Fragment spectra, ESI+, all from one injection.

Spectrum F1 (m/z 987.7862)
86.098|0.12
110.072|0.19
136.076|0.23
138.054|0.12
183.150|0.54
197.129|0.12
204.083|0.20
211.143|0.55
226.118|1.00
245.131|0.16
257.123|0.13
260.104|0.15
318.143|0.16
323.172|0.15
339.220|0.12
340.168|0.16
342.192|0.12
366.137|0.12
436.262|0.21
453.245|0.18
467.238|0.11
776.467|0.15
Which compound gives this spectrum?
Low-mass fragments fit 136.076 C8H10NO+. Often a marker: 136.076 (tyrosine immonium); isomers are possible. It comes off at 5.0 min.

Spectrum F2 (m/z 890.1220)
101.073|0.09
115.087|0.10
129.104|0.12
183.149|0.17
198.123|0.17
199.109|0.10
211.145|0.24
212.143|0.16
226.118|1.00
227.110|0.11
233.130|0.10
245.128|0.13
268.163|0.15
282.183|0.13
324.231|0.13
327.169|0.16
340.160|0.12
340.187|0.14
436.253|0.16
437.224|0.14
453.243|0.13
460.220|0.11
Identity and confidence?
Low-mass fragments fit 115.087 C5H11N2O+. It comes off at 5.0 min.

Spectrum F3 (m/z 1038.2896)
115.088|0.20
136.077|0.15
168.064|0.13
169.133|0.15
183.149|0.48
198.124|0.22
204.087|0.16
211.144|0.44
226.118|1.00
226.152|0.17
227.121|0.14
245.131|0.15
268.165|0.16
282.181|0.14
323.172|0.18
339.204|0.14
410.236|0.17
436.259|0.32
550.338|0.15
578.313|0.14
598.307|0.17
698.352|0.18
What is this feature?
No annotation. It comes off at 5.0 min.

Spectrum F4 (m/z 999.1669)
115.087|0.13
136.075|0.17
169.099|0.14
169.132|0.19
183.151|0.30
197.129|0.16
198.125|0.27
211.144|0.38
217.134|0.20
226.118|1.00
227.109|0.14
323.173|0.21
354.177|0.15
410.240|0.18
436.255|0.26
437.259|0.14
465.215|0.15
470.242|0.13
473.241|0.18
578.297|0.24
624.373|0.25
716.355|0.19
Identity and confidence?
No confident match or formula. It comes off at 5.1 min.

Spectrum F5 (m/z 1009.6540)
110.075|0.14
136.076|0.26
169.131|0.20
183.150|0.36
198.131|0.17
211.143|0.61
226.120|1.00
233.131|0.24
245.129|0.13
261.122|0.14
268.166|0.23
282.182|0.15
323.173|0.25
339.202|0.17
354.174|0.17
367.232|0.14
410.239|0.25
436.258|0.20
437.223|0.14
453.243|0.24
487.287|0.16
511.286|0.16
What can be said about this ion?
Low-mass fragments fit 136.076 C8H10NO+. Often a marker: 136.076 (tyrosine immonium); isomers are possible. It comes off at 5.1 min.

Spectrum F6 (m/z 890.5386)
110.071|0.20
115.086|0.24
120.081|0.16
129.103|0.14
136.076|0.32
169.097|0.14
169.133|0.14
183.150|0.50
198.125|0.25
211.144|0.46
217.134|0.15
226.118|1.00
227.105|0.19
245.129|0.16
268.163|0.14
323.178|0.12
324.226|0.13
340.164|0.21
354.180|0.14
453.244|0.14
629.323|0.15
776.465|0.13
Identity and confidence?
Low-mass fragments fit 169.097 C8H13N2O2+, 136.076 C8H10NO+, 129.103 C6H13N2O+, 120.081 C8H10N+, 115.086 C5H11N2O+, 110.071 C5H8N3+. Often a marker: 136.076 (tyrosine immonium), 120.081 (phenylalanine immonium), 110.071 (histidine immonium); isomers are possible. It comes off at 5.1 min.

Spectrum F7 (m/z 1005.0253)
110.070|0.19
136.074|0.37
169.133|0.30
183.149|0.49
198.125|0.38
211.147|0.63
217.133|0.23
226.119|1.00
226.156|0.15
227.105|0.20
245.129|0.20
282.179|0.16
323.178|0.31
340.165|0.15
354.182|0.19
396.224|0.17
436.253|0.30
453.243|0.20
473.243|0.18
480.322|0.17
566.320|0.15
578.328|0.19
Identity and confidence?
Not annotated. It comes off at 5.2 min.

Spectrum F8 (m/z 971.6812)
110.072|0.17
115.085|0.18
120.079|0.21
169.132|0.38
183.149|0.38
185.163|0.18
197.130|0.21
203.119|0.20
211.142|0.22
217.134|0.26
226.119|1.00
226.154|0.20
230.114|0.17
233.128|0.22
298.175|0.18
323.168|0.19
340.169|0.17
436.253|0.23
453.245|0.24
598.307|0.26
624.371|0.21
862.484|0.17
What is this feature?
No annotation. It comes off at 5.2 min.

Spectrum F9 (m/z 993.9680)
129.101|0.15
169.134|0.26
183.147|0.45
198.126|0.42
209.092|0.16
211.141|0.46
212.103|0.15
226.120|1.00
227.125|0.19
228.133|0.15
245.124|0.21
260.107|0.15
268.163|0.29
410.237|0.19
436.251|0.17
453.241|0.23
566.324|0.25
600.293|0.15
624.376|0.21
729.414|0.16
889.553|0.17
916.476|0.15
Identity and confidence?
Low-mass fragments fit 169.134 C9H17N2O+. It comes off at 5.2 min.

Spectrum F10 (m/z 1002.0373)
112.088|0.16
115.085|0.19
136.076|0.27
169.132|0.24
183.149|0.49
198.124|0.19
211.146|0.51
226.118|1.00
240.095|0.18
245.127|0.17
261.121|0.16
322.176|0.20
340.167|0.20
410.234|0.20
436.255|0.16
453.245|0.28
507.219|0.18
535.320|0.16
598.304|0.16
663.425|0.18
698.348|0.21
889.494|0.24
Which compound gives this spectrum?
Low-mass fragments fit 136.076 C8H10NO+. Often a marker: 136.076 (tyrosine immonium); isomers are possible. It comes off at 5.2 min.

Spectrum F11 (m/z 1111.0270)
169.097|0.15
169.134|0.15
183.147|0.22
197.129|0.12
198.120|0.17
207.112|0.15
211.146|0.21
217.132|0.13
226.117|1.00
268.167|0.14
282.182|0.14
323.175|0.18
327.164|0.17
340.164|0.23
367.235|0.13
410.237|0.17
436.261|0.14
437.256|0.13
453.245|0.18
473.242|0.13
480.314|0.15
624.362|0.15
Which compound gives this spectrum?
Low-mass fragments fit 169.134 C9H17N2O+. It comes off at 5.3 min.

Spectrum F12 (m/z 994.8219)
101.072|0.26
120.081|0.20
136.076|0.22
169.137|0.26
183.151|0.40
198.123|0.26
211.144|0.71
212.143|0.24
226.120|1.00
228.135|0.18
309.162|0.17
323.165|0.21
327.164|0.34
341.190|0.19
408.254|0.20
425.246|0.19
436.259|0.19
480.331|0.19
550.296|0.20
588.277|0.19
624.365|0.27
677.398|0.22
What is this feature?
Low-mass fragments fit 136.076 C8H10NO+, 120.081 C8H10N+. Often a marker: 136.076 (tyrosine immonium), 120.081 (phenylalanine immonium); isomers are possible. It comes off at 5.3 min.

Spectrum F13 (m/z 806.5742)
146.982|0.10
184.075|1.00 [C12H10NO+]
185.078|0.06
283.997|0.17
521.517|0.04
604.523|0.04
623.505|0.14 [C41H67O4+ loss of C5H14NO4P]
747.484|0.06
806.575|0.07 [precursor]
What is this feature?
A weak lead: PC 38:6, C46H80NO8P, [M+H]+. A better scan would help confirm this. Confidence 0.67. It comes off at 8.8 min.

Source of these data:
Acquired on: maXis
This injection: run type: blank; method: positive ESI, C18 RP-UPLC, maXis Impact, methanol blank
